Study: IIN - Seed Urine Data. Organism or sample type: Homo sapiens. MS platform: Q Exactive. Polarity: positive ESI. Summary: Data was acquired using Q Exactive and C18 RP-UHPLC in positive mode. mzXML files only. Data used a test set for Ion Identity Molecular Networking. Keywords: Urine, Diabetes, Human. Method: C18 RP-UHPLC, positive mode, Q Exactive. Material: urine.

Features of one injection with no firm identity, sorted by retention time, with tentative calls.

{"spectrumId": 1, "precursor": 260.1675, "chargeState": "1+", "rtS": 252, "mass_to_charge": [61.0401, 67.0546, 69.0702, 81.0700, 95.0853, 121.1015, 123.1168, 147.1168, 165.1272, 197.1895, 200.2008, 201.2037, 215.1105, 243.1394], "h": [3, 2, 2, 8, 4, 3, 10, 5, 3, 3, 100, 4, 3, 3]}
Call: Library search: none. Tentative formulas, best first: C13H26NO2S+ 0.89. Top candidate: [M+H]+ of C13H25NO2S. Under C13H26NO2S+: assigned ions: 200.2008 C12H26NO+, 147.1168 C11H15+, 123.1168 C9H15+, 95.0853 C7H11+, 81.0700 C6H9+.

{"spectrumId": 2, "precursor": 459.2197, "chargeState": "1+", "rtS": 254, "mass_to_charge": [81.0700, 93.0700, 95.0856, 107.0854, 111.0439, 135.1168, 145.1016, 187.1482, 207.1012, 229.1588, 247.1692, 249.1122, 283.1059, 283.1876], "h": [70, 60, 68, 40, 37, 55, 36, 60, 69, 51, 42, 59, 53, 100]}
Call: C20H36NaO10+; most likely C20H36O10 as [M+Na]+. No structure assigned. This scan alone may not settle the call.
Assigned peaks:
  m/z 81.0700 C6H9+
  m/z 93.0700 C7H9+
  m/z 95.0856 C7H11+
  m/z 107.0854 C8H11+
  m/z 111.0439 C6H7O2+
  m/z 135.1168 C10H15+
  m/z 145.1016 C11H13+
  m/z 187.1482 C14H19+
  m/z 207.1012 C12H15O3+
  m/z 229.1588 C16H21O+
  m/z 247.1692 C16H23O2+
  m/z 249.1122 C14H17O4+
  m/z 283.1876 C14H28NaO4+

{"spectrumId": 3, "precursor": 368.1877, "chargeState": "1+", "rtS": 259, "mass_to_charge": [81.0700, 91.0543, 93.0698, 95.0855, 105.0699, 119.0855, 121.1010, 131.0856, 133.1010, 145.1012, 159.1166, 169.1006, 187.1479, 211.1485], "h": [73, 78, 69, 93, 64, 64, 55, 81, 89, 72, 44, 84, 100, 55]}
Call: Tentative composition C19H30NO4S+.
Assigned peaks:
  m/z 81.0700 C6H9+
  m/z 91.0543 C7H7+
  m/z 93.0698 C7H9+
  m/z 95.0855 C7H11+
  m/z 105.0699 C8H9+
  m/z 119.0855 C9H11+
  m/z 121.1010 C9H13+
  m/z 131.0856 C10H11+
  m/z 133.1010 C10H13+
  m/z 145.1012 C11H13+
  m/z 159.1166 C12H15+
  m/z 169.1006 C13H13+
  m/z 187.1479 C14H19+
  m/z 211.1485 C16H19+

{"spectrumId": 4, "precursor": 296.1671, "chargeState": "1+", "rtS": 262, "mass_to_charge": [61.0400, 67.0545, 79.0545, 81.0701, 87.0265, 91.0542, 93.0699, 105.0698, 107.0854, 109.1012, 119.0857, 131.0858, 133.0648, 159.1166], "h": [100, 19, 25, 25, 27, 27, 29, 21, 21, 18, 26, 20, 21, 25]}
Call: Tentative composition C16H26NO2S+.
Assigned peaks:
  m/z 67.0545 C5H7+
  m/z 79.0545 C6H7+
  m/z 81.0701 C6H9+
  m/z 87.0265 C4H7S+
  m/z 91.0542 C7H7+
  m/z 93.0699 C7H9+
  m/z 105.0698 C8H9+
  m/z 107.0854 C8H11+
  m/z 109.1012 C8H13+
  m/z 119.0857 C9H11+
  m/z 131.0858 C10H11+
  m/z 133.0648 C9H9O+
  m/z 159.1166 C12H15+

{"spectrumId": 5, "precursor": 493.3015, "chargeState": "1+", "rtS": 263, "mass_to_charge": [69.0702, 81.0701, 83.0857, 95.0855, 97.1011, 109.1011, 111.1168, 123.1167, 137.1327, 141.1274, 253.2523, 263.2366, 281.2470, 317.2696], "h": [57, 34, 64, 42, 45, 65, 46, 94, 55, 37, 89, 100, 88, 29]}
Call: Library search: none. Tentative formulas, best first: C24H45O10+ 0.30. Precursor loses C6H8O6 to 317.2696. Small ions: 141.1274 C9H17O+, 137.1327 C10H17+, 123.1167 C9H15+, 111.1168 C8H15+, 109.1011 C8H13+, 97.1011 C7H13+, 95.0855 C7H11+, 83.0857 C6H11+, 81.0701 C6H9+, 69.0702 C5H9+.

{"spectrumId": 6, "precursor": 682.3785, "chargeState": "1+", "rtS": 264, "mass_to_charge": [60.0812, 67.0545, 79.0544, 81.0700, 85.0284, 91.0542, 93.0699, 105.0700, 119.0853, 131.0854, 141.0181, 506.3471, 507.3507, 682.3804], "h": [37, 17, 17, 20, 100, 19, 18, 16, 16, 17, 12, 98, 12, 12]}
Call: C35H56NO12+; most likely C35H55NO12 as [M+H]+. No structure assigned.
Assigned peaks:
  m/z 60.0812 C3H10N+
  m/z 67.0545 C5H7+
  m/z 79.0544 C6H7+
  m/z 81.0700 C6H9+
  m/z 85.0284 C4H5O2+
  m/z 91.0542 C7H7+
  m/z 93.0699 C7H9+
  m/z 105.0700 C8H9+
  m/z 119.0853 C9H11+
  m/z 131.0854 C10H11+
  m/z 141.0181 C6H5O4+
  m/z 506.3471 C29H48NO6+
  m/z 682.3804 C35H56NO12+ (precursor)

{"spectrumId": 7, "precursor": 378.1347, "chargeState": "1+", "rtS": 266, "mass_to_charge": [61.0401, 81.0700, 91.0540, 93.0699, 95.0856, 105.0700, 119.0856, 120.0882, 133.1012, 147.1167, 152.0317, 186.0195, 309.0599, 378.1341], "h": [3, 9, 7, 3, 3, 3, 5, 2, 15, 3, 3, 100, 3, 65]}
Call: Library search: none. No confident formula. Small ions: 133.1012 C10H13+, 91.0540 C7H7+, 81.0700 C6H9+.

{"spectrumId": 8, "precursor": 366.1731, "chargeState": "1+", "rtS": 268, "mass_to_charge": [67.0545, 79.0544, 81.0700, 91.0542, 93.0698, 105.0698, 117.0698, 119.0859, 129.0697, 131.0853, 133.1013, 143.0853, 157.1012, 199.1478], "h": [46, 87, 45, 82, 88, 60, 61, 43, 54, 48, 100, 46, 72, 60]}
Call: Tentative composition C19H28NO4S+.
Assigned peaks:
  m/z 67.0545 C5H7+
  m/z 79.0544 C6H7+
  m/z 81.0700 C6H9+
  m/z 91.0542 C7H7+
  m/z 93.0698 C7H9+
  m/z 105.0698 C8H9+
  m/z 117.0698 C9H9+
  m/z 119.0859 C9H11+
  m/z 129.0697 C10H9+
  m/z 131.0853 C10H11+
  m/z 133.1013 C10H13+
  m/z 143.0853 C11H11+
  m/z 157.1012 C12H13+
  m/z 199.1478 C15H19+

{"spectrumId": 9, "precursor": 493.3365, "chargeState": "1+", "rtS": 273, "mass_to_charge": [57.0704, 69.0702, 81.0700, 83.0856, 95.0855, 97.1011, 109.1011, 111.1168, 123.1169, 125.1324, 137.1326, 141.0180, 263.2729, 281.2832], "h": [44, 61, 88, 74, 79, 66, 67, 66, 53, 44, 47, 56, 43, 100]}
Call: Tentative composition C25H49O9+.
Assigned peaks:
  m/z 57.0704 C4H9+
  m/z 69.0702 C5H9+
  m/z 81.0700 C6H9+
  m/z 83.0856 C6H11+
  m/z 95.0855 C7H11+
  m/z 97.1011 C7H13+
  m/z 109.1011 C8H13+
  m/z 111.1168 C8H15+
  m/z 123.1169 C9H15+
  m/z 125.1324 C9H17+
  m/z 137.1326 C10H17+
  m/z 141.0180 C6H5O4+
  m/z 263.2729 C19H35+
  m/z 281.2832 C19H37O+
Possible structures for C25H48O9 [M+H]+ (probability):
  CC(C)C(O)CCCCCCCCCCCC(OC1OC(CO)C(O)C(O)C1O)C(C)C(=O)O (0.19)
  none of these (0.81)

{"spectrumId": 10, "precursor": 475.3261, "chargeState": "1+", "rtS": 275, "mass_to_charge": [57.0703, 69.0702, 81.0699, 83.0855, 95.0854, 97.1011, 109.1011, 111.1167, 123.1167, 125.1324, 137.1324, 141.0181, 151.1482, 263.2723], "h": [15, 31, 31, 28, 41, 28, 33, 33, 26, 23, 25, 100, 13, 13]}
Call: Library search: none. No confident formula. Small ions: 151.1482 C11H19+, 137.1324 C10H17+, 125.1324 C9H17+, 123.1167 C9H15+, 111.1167 C8H15+, 109.1011 C8H13+, 97.1011 C7H13+, 95.0854 C7H11+, 83.0855 C6H11+, 81.0699 C6H9+, 69.0702 C5H9+, 57.0703 C4H9+.

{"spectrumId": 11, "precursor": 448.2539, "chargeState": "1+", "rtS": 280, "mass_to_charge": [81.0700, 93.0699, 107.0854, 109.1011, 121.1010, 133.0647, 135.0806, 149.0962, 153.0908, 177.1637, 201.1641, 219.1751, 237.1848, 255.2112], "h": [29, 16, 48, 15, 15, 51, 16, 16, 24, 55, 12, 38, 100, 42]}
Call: C21H38NO9+; most likely C21H34O9 as [M+NH4]+. No structure assigned.
Assigned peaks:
  m/z 81.0700 C6H9+
  m/z 93.0699 C7H9+
  m/z 107.0854 C8H11+
  m/z 109.1011 C8H13+
  m/z 121.1010 C9H13+
  m/z 133.0647 C9H9O+
  m/z 135.0806 C9H11O+
  m/z 149.0962 C10H13O+
  m/z 153.0908 C9H13O2+
  m/z 177.1637 C13H21+
  m/z 201.1641 C15H21+
  m/z 219.1751 C15H23O+
  m/z 237.1848 C15H25O2+
  m/z 255.2112 C19H27+

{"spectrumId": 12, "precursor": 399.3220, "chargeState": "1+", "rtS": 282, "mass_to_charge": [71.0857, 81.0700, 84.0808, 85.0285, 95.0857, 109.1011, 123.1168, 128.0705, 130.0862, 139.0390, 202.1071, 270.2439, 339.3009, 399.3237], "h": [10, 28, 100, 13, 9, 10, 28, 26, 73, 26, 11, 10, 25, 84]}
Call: C22H43N2O4+; most likely C22H42N2O4 as [M+H]+. No structure assigned. Class: Carboxylic acids and derivatives.
Assigned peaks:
  m/z 71.0857 C5H11+
  m/z 81.0700 C6H9+
  m/z 84.0808 C5H10N+
  m/z 85.0285 C4H5O2+
  m/z 95.0857 C7H11+
  m/z 109.1011 C8H13+
  m/z 123.1168 C9H15+
  m/z 128.0705 C6H10NO2+
  m/z 130.0862 C6H12NO2+
  m/z 139.0390 C7H7O3+
  m/z 202.1071 C9H16NO4+
  m/z 270.2439 C16H32NO2+
  m/z 339.3009 C20H39N2O2+
  m/z 399.3237 C22H43N2O4+ (precursor)
Possible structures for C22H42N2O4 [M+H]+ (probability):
  2-(butanoylamino)-6-(dodecanoylamino)hexanoic acid, CCCCCCCCCCCC(=O)NCCCCC(NC(=O)CCC)C(=O)O (0.20)
  2,6-bis(octanoylamino)hexanoic acid, CCCCCCCC(=O)NCCCCC(NC(=O)CCCCCCC)C(=O)O (0.05)
  CCCCCCCCC(=O)CCCCCCC(=O)NC(CCCCN)C(=O)O (in silico) (0.05)
  CCCCCCCCCC(=O)CCCCCC(=O)NC(CCCCN)C(=O)O (in silico) (0.03)
  none of these (0.67)

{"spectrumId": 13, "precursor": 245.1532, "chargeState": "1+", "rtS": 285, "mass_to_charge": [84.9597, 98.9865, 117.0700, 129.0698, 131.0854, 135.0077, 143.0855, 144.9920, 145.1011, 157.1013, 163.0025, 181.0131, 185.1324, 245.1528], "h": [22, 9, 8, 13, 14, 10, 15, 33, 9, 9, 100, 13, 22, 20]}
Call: Tentative composition C16H21O2+. Another ion of the same compound would help confirm this. Some main peaks are unassigned, so the spectrum may be mixed.

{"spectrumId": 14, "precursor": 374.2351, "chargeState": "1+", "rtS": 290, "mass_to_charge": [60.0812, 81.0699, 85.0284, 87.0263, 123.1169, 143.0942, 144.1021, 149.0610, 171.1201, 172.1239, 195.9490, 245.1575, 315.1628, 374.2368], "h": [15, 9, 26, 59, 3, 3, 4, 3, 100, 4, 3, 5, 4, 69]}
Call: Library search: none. Tentative formulas, best first: C19H36NO4S+ 0.81. Top candidate: [M+H]+ of C19H35NO4S. Under C19H36NO4S+: fragment formulas: 245.1575 C13H25O2S+, 171.1201 C10H19S+, 87.0263 C4H7S+, 85.0284 C4H5O2+, 81.0699 C6H9+, 60.0812 C3H10N+.

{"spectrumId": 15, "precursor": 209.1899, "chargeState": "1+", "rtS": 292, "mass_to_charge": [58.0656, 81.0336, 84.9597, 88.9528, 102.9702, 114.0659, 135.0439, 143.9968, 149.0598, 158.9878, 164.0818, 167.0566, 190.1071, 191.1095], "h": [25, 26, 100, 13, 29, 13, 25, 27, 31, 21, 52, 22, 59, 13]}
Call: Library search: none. No confident formula. Small ions: 81.0336 C5H5O+.

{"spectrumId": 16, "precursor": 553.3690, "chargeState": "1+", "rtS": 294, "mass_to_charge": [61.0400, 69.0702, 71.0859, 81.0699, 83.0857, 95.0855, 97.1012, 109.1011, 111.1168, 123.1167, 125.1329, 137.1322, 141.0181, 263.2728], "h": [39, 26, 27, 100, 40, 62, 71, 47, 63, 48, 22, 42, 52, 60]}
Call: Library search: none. Tentative formulas, best first: C26H53N2O10+ 0.22. Small ions: 137.1322 C10H17+, 125.1329 C9H17+, 123.1167 C9H15+, 111.1168 C8H15+, 109.1011 C8H13+, 97.1012 C7H13+, 95.0855 C7H11+, 83.0857 C6H11+, 81.0699 C6H9+, 71.0859 C5H11+, 69.0702 C5H9+.

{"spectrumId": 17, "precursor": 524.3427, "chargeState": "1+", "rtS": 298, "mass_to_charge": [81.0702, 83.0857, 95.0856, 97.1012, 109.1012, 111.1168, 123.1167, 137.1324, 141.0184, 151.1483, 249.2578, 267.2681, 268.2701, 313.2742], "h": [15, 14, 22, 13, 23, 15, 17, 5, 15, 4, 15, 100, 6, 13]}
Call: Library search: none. Tentative formulas, best first: C25H50NO10+ 0.72. Top candidate: [M+NH4]+ of C25H46O10. Under C25H50NO10+: fragments: 313.2742 C19H37O3+, 267.2681 C18H35O+, 249.2578 C18H33+, 141.0184 C6H5O4+, 137.1324 C10H17+, 123.1167 C9H15+, 111.1168 C8H15+, 109.1012 C8H13+, 97.1012 C7H13+, 95.0856 C7H11+, 83.0857 C6H11+, 81.0702 C6H9+.

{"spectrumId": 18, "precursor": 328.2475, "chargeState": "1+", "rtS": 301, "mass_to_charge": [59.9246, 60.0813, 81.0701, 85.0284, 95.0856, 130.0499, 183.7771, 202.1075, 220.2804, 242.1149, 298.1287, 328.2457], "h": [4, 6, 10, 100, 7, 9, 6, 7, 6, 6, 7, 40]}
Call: Tentative composition C18H34NO4+.
Assigned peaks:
  m/z 60.0813 C3H10N+
  m/z 81.0701 C6H9+
  m/z 85.0284 C4H5O2+
  m/z 95.0856 C7H11+
  m/z 130.0499 C5H8NO3+
  m/z 202.1075 C9H16NO4+
  m/z 328.2457 C18H34NO4+ (precursor)

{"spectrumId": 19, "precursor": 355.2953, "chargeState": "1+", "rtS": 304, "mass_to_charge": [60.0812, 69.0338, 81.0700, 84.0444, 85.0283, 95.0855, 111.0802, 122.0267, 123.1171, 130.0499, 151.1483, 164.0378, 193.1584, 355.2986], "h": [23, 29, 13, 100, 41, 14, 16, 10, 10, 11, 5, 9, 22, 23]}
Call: Tentative composition C20H39N2O3+.
Assigned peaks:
  m/z 60.0812 C3H10N+
  m/z 69.0338 C4H5O+
  m/z 81.0700 C6H9+
  m/z 84.0444 C4H6NO+
  m/z 85.0283 C4H5O2+
  m/z 95.0855 C7H11+
  m/z 111.0802 C7H11O+
  m/z 123.1171 C9H15+
  m/z 130.0499 C5H8NO3+
  m/z 151.1483 C11H19+
  m/z 193.1584 C13H21O+
  m/z 355.2986 C20H39N2O3+ (precursor)

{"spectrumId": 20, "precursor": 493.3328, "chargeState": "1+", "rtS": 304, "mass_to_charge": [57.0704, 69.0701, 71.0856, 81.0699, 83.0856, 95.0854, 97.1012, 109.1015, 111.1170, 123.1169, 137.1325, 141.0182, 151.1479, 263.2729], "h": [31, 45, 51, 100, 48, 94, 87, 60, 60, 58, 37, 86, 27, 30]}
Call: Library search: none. Tentative formulas, best first: C29H49O4S+ 0.19; C32H45O4+ 0.13. Small ions: 151.1479 C11H19+, 137.1325 C10H17+, 123.1169 C9H15+, 111.1170 C8H15+, 109.1015 C8H13+, 97.1012 C7H13+, 95.0854 C7H11+, 83.0856 C6H11+, 81.0699 C6H9+, 71.0856 C5H11+, 69.0701 C5H9+, 57.0704 C4H9+.

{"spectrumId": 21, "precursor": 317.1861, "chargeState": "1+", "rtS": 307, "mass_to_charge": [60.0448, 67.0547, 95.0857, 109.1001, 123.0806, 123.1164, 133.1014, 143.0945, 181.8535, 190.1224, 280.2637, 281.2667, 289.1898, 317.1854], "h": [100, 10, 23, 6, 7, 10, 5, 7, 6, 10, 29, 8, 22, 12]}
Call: Composition C18H25N2O3+; not identified further. This scan alone may not settle the call.
Assigned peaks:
  m/z 60.0448 C2H6NO+
  m/z 67.0547 C5H7+
  m/z 95.0857 C7H11+
  m/z 123.0806 C8H11O+
  m/z 123.1164 C9H15+
  m/z 133.1014 C10H13+
  m/z 190.1224 C12H16NO+
  m/z 289.1898 C17H25N2O2+
  m/z 317.1854 C18H25N2O3+ (precursor)

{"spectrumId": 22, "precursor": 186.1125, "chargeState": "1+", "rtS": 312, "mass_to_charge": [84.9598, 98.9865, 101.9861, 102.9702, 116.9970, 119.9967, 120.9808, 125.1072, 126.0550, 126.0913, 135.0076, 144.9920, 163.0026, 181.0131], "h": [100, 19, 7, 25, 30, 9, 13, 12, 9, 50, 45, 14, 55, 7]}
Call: Tentative composition C9H16NO3+. The call may need more than this one scan. Some main peaks are unassigned, so the spectrum may be mixed.

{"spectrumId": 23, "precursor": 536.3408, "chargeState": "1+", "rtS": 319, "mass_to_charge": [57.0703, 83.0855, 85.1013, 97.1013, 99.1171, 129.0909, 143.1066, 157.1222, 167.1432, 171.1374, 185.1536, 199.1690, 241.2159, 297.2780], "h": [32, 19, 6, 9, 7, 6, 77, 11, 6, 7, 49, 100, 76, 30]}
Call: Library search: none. Tentative formulas, best first: C26H50NO10+ 0.34. Small ions: 167.1432 C11H19O+, 157.1222 C9H17O2+, 143.1066 C8H15O2+, 129.0909 C7H13O2+, 99.1171 C7H15+, 97.1013 C7H13+, 85.1013 C6H13+, 83.0855 C6H11+, 57.0703 C4H9+.

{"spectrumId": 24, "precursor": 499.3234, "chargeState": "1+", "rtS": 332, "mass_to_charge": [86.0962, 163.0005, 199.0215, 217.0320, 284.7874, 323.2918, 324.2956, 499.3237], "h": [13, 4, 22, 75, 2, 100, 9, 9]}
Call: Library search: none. No confident formula. Precursor loses C6H8O6 to 323.2918. Small ions: 86.0962 C5H12N+.

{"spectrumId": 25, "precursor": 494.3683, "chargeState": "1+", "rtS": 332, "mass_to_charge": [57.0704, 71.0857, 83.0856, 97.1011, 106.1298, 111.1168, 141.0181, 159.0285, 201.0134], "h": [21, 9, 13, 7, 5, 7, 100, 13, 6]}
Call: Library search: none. No confident formula. Small ions: 111.1168 C8H15+, 97.1011 C7H13+, 83.0856 C6H11+, 71.0857 C5H11+, 57.0704 C4H9+.

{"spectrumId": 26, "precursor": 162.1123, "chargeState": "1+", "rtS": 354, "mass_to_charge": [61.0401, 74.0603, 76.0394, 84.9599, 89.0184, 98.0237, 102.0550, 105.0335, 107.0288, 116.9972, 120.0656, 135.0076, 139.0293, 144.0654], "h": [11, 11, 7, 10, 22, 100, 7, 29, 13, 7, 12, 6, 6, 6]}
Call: Tentative composition C7H16NO3+. Some main peaks are unassigned, so the spectrum may be mixed.

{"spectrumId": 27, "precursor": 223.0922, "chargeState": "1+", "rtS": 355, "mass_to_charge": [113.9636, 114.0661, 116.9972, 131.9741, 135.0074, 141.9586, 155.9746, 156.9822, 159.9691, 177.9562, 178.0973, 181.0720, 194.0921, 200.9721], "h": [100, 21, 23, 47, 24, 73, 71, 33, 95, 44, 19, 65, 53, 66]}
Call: Tentative composition C7H15N2O6+. The call may need more than this one scan. Some main peaks are unassigned, so the spectrum may be mixed.

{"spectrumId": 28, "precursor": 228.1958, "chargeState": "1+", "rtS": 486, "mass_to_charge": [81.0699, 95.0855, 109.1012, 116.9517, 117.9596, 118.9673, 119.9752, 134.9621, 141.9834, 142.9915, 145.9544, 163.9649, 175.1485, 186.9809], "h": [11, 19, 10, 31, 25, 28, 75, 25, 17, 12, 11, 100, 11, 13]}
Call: Tentative composition C13H26NO2+. Some main peaks are unassigned, so the spectrum may be mixed.

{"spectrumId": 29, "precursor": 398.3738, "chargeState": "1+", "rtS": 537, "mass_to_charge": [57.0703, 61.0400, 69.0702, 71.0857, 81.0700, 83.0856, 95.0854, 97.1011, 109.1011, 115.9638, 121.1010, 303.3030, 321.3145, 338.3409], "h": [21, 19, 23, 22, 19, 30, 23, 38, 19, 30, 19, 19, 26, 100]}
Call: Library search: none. Tentative formulas, best first: C23H48N3O2+ 0.40. Small ions: 121.1010 C9H13+, 109.1011 C8H13+, 97.1011 C7H13+, 95.0854 C7H11+, 83.0856 C6H11+, 81.0700 C6H9+, 71.0857 C5H11+, 69.0702 C5H9+, 57.0703 C4H9+.
